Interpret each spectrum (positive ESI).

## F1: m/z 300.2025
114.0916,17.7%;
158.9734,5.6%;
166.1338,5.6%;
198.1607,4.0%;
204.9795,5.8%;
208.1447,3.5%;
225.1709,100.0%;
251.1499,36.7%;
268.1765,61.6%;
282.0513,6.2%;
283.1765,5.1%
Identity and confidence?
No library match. No formula scored well. Mass differences fit CH4O to 268.1765, C2H5NO2 to 225.1709. Eluted at 2.7 min.

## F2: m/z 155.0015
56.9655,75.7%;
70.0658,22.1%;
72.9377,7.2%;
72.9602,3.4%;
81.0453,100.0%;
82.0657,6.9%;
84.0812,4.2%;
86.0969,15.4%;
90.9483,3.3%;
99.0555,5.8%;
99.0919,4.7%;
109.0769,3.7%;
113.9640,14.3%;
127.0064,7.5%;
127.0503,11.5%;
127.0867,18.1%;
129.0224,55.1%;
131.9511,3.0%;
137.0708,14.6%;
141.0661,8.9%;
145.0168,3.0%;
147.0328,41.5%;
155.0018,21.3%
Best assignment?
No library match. No formula scored well. Eluted at 2.7 min.

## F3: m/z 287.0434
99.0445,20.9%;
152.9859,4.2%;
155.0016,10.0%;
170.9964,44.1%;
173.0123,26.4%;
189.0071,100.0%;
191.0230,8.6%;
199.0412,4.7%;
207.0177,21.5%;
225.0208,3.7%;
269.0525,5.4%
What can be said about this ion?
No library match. No formula scored well. Mass differences fit C5H8O4 to 155.0016. Low-mass fragments fit 99.0445 C5H7O2+. Eluted at 2.7 min.

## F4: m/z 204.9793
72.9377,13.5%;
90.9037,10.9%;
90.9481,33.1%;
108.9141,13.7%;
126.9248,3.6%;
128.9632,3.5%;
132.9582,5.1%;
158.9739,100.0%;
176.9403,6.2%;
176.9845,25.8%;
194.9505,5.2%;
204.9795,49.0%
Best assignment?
Reads as inorganic or metal-containing ion. Eluted at 2.7 min.

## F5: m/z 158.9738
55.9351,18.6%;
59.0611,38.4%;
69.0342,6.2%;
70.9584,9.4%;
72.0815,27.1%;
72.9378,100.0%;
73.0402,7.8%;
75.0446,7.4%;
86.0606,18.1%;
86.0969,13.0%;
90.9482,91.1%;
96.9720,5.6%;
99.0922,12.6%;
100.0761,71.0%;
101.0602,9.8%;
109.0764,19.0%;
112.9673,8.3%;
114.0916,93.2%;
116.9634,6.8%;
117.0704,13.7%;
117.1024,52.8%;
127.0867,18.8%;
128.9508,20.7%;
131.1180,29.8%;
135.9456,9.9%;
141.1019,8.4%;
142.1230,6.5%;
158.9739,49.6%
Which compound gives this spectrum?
Reads as iron adduct ion (FeC4H7O3+). Eluted at 2.7 min.

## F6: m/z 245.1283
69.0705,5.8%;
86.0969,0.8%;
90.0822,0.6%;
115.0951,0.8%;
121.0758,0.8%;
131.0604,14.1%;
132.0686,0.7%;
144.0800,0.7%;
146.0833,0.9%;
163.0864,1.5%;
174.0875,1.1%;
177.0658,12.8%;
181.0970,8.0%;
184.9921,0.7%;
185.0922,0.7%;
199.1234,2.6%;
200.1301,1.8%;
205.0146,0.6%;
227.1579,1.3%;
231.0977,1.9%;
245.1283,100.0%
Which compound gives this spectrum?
Likely formula C14H16N2O2 ([M+H]+, ion C14H17N2O2+). Eluted at 2.7 min.
Peaks: 69.0705 C5H9+; 86.0969 C5H12N+; 121.0758 C7H9N2+; 131.0604 C8H7N2+; 163.0864 C9H11N2O+ (C5H6O lost); 177.0658 C9H9N2O2+ (C5H8 lost); 181.0970 C9H13N2O2+ (C5H4 lost); 199.1234 C13H15N2+ (CH2O2 lost); 245.1283 precursor

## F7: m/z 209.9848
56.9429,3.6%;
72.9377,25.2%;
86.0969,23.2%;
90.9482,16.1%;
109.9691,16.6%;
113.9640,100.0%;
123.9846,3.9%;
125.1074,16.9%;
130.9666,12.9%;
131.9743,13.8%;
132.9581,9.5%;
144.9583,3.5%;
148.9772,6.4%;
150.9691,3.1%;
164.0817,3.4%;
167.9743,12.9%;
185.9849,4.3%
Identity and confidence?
Reads as inorganic or metal-containing ion. Eluted at 2.7 min.

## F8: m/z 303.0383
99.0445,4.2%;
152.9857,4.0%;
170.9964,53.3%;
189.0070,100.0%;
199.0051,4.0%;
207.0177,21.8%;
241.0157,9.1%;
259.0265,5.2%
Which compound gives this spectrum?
Reads as metal adduct ion. Eluted at 2.7 min.

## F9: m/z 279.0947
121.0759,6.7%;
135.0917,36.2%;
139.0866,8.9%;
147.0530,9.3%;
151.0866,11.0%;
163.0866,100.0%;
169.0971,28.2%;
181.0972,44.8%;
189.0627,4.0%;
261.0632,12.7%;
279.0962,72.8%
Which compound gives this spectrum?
Likely formula C11H16N2O5 ([M+Na]+, ion C11H16N2NaO5+). Another ion of the same compound would help confirm this. Eluted at 2.7 min.
Peaks: 121.0759 C7H9N2+; 135.0917 C8H11N2+; 139.0866 C7H11N2O+; 147.0530 C6H8N2NaO+; 151.0866 C8H11N2O+; 163.0866 C9H11N2O+; 169.0971 C8H13N2O2+; 181.0972 C9H13N2O2+ (C2H3NaO3 lost); 279.0962 precursor

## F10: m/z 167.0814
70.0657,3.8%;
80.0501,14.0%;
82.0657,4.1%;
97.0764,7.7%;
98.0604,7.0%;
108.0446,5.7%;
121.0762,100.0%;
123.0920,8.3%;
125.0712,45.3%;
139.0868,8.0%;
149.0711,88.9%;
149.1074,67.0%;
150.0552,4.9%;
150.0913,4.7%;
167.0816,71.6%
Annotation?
Likely formula C8H10N2O2 ([M+H]+, ion C8H11N2O2+). Eluted at 2.7 min.
Peaks: 80.0501 C5H6N+ (C3H5NO2 lost); 82.0657 C5H8N+ (C3H3NO2 lost); 97.0764 C5H9N2+ (C3H2O2 lost); 98.0604 C5H8NO+ (C3H3NO lost); 108.0446 C6H6NO+ (C2H5NO lost); 121.0762 C7H9N2+ (CH2O2 lost); 123.0920 C7H11N2+ (CO2 lost); 125.0712 C6H9N2O+ (C2H2O lost); 139.0868 C7H11N2O+ (CO lost); 149.0711 C8H9N2O+ (H2O lost); 150.0552 C8H8NO2+ (NH3 lost); 167.0816 precursor

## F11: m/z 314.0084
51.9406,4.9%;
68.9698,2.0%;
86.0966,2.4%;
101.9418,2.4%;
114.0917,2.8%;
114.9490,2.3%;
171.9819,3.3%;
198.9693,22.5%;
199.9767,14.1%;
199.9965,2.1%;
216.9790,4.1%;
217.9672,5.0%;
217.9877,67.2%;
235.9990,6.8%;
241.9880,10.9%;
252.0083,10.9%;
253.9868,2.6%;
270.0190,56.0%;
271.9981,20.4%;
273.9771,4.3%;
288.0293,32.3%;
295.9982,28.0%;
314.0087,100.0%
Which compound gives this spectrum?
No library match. No formula scored well. Mass differences fit H2O to 295.9982, C2H2O to 271.9981, CO2 to 270.0190. Eluted at 2.7 min.

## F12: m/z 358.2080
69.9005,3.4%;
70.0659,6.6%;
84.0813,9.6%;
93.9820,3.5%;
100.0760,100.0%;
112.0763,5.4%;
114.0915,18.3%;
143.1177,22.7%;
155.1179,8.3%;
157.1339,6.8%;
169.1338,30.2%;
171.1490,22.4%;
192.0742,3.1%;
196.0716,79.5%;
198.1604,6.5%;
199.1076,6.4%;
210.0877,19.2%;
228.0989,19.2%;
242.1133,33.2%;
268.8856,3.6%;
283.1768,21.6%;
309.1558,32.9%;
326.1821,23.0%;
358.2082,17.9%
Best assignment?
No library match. No formula scored well. Mass differences fit CH4O to 326.1821, C2H5NO2 to 283.1768. Low-mass fragments fit 169.1338 C9H17N2O+, 157.1339 C8H17N2O+, 155.1179 C8H15N2O+, 114.0915 C6H12NO+, 112.0763 C6H10NO+, 100.0760 C5H10NO+, 84.0813 C5H10N+. Eluted at 2.7 min.

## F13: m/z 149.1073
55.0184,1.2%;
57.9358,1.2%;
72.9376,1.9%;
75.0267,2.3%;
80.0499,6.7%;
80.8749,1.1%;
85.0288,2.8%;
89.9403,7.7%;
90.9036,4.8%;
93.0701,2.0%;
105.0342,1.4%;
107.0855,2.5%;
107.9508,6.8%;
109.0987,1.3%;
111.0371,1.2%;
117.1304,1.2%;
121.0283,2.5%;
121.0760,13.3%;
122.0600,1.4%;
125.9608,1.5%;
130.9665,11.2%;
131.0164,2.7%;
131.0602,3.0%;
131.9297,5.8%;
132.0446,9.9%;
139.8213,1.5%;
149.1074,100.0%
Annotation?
Likely formula C9H12N2 ([M+H]+, ion C9H13N2+). Eluted at 2.7 min.

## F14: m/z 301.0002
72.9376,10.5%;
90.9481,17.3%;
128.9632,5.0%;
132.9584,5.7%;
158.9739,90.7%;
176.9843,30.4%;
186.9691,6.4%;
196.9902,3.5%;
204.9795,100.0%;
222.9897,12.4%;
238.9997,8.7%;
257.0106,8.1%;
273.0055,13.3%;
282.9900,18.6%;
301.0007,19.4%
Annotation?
Reads as inorganic or metal-containing ion. Eluted at 2.7 min.

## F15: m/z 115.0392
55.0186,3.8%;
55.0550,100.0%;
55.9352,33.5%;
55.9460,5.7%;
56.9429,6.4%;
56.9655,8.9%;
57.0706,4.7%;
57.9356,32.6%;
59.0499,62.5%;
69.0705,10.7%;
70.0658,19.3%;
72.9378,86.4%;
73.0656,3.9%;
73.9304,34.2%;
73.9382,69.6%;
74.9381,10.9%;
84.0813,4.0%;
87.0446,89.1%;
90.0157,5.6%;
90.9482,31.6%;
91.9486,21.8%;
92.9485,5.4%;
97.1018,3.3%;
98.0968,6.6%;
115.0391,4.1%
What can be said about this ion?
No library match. No formula scored well. Mass differences fit CO to 87.0446. Low-mass fragments fit 87.0446 C4H7O2+. Eluted at 2.7 min.

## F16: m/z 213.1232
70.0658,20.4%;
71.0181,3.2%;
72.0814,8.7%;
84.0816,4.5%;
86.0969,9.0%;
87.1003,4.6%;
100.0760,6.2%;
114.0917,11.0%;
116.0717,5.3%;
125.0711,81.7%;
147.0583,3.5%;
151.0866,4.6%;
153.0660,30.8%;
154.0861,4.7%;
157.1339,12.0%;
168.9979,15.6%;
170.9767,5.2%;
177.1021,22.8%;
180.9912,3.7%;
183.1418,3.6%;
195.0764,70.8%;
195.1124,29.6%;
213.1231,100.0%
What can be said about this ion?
Likely formula C10H16N2O3 ([M+H]+, ion C10H17N2O3+). Eluted at 2.7 min.
Peaks: 70.0658 C4H8N+; 72.0814 C4H10N+; 84.0816 C5H10N+; 86.0969 C5H12N+; 100.0760 C5H10NO+; 114.0917 C6H12NO+ (C4H5NO2 lost); 116.0717 C5H10NO2+ (C5H7NO lost); 125.0711 C6H9N2O+ (C4H8O2 lost); 151.0866 C8H11N2O+ (C2H6O2 lost); 153.0660 C7H9N2O2+ (C3H8O lost); 154.0861 C8H12NO2+ (C2H5NO lost); 157.1339 C8H17N2O+ (C2O2 lost); 177.1021 C10H13N2O+ (2 H2O lost); 195.1124 C10H15N2O2+ (H2O lost); 213.1231 precursor

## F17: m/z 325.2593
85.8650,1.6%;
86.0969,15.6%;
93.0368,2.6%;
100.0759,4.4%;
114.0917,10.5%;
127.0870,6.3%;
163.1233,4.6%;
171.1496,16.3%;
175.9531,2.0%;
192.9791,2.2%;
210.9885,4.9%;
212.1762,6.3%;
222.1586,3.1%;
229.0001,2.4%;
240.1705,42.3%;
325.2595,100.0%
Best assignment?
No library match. No formula scored well. Low-mass fragments fit 171.1496 C9H19N2O+, 163.1233 C10H15N2+, 127.0870 C6H11N2O+, 114.0917 C6H12NO+, 100.0759 C5H10NO+, 86.0969 C5H12N+. Possible markers: 86.0969 (leucine or isoleucine immonium). Eluted at 2.7 min.

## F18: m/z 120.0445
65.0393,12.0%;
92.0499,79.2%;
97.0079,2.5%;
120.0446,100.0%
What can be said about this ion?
Likely 2-Aminobenzoic acid, Nc1ccccc1C(=O)O or a close isomer (C7H7NO2, [M+H-H2O]+). Eluted at 2.7 min.
Peaks: 65.0393 C5H5+ (C2HNO lost); 92.0499 C6H6N+ (CO lost); 120.0446 precursor
Ranked candidates for C7H7NO2 [M+H-H2O]+: 2-Aminobenzoic acid, Nc1ccccc1C(=O)O (46%); none of these (54%)

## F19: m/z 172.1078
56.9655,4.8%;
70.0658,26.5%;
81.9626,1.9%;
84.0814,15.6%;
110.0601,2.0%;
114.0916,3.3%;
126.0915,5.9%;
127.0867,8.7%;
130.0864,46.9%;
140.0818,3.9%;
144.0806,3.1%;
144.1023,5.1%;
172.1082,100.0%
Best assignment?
Likely formula C7H13N3O2 ([M+H]+, ion C7H14N3O2+). Eluted at 2.8 min.
Peaks: 70.0658 C4H8N+; 84.0814 C5H10N+ (C2H4N2O2 lost); 110.0601 C6H8NO+ (CH6N2O lost); 114.0916 C6H12NO+ (CH2N2O lost); 127.0867 C6H11N2O+ (CH3NO lost); 130.0864 C6H12NO2+ (CH2N2 lost); 140.0818 C6H10N3O+ (CH4O lost); 172.1082 precursor

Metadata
Source: Caenorhabditis elegans
Instrument: Q Exactive HF
Method: MS2 acquisition: top5
Genotype: wild type (N2)
Material: spent medium (exo-metabolome)
Data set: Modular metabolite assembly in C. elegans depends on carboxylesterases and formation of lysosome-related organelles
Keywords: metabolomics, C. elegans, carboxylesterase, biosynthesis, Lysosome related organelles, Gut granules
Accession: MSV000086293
